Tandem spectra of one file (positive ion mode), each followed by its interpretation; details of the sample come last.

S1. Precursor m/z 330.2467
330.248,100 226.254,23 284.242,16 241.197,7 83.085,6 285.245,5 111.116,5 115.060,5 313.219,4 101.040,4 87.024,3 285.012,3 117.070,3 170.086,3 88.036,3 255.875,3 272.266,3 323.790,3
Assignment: Best ion formula, uncertain: C18H36NO2S+. tR 7.7 min.

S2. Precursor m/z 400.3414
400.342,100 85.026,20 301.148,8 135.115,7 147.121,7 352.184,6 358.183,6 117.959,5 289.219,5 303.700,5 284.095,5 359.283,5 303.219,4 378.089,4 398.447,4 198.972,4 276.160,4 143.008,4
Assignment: Best ion formula, uncertain: C23H46NO4+. A better scan would help confirm this. tR 7.8 min.

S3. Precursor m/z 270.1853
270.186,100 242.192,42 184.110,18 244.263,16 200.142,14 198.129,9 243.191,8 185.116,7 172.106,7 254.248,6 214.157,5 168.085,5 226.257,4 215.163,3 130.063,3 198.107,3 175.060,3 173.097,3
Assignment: Best ion formula, uncertain: C18H24NO+. A better scan would help confirm this. tR 7.8 min.

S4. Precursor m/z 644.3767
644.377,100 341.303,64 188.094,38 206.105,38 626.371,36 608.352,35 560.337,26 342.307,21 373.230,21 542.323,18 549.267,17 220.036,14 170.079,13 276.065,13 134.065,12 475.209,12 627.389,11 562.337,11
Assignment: Composition C29H59NO12P+; not identified further. A better scan would help confirm this. tR 7.8 min.

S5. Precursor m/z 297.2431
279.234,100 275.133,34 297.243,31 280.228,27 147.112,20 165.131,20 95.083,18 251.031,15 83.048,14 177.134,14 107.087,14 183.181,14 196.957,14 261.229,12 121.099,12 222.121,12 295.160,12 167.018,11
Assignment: Composition C18H33O3+; not identified further. A better scan would help confirm this. Some main peaks are unassigned, so the spectrum may be mixed. tR 7.8 min.

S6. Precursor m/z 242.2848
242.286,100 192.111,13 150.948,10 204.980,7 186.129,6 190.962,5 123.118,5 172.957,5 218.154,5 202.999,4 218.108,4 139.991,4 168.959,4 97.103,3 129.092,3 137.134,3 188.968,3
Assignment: Best ion formula, uncertain: C16H36N+. A better scan would help confirm this. tR 7.8 min.

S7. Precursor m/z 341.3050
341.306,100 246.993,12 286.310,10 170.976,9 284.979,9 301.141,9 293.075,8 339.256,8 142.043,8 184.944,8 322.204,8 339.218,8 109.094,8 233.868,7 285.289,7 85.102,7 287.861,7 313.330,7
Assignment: Best ion formula, uncertain: C21H41O3+. A better scan would help confirm this. tR 7.9 min.

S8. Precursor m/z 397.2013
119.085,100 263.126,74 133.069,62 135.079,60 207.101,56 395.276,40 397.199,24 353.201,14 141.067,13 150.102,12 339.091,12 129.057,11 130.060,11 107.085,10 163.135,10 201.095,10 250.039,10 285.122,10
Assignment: Best ion formula, uncertain: C24H29O5+. tR 7.9 min.

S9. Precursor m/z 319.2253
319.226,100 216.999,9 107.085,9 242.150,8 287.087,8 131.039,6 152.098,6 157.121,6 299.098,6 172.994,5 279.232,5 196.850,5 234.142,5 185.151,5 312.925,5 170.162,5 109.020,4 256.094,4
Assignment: Composition C18H32NaO3+; not identified further. This ion alone may not settle the call. tR 7.9 min.

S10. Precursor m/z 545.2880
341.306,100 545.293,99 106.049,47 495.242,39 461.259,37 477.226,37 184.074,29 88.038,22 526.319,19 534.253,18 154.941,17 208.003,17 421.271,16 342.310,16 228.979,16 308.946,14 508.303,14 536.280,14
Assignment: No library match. No formula scored well. Mass differences fit C5H8 to 477.226. Low-mass fragments fit 106.049 C3H8NO3+. tR 8.0 min.

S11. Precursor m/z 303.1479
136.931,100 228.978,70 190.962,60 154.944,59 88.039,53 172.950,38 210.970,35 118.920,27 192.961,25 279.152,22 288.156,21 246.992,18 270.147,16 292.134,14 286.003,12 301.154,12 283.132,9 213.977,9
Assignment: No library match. No formula scored well. Low-mass fragments fit 88.039 C3H6NO2+. tR 8.0 min.

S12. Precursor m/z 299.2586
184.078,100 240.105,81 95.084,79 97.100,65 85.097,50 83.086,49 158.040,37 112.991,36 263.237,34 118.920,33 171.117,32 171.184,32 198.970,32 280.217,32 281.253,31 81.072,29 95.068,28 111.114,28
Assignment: Best ion formula, uncertain: C18H35O3+. tR 8.1 min.

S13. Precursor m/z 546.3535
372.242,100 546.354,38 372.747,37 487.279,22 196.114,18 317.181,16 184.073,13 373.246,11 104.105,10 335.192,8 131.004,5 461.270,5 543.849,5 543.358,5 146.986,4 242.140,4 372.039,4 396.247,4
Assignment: Composition C26H54NNaO7P+; not identified further. tR 8.2 min.

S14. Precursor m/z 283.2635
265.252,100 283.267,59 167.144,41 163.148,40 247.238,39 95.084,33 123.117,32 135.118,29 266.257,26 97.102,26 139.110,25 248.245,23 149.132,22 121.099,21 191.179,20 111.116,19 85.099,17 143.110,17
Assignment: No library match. No formula scored well. Mass differences fit H2O to 265.252. Low-mass fragments fit 123.117 C9H15+, 97.102 C7H13+. tR 8.2 min.

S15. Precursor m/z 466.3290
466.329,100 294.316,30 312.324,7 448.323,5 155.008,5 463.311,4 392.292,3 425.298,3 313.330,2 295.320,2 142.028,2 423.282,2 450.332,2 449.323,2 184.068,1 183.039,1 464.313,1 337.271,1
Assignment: A weak lead: LPE O-18:1, C23H48NO6P, [M+H]+. A better scan would help confirm this. (p = 0.69). tR 8.3 min.
Peak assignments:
  m/z 294.316 C20H40N+
  m/z 392.292 C20H43NO4P+
  m/z 466.329 C23H49NO6P+ precursor

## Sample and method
Organism: Mus musculus
Mass spectrometer: Bruker impact HD (Q-TOF)
Study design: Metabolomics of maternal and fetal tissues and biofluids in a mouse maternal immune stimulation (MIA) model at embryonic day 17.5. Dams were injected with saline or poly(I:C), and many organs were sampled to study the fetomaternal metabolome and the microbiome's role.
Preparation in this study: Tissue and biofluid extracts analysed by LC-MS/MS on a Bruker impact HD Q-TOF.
Sample metadata: treatment: saline (vehicle control); material: maternal small intestine; time: embryonic day 17.5
Data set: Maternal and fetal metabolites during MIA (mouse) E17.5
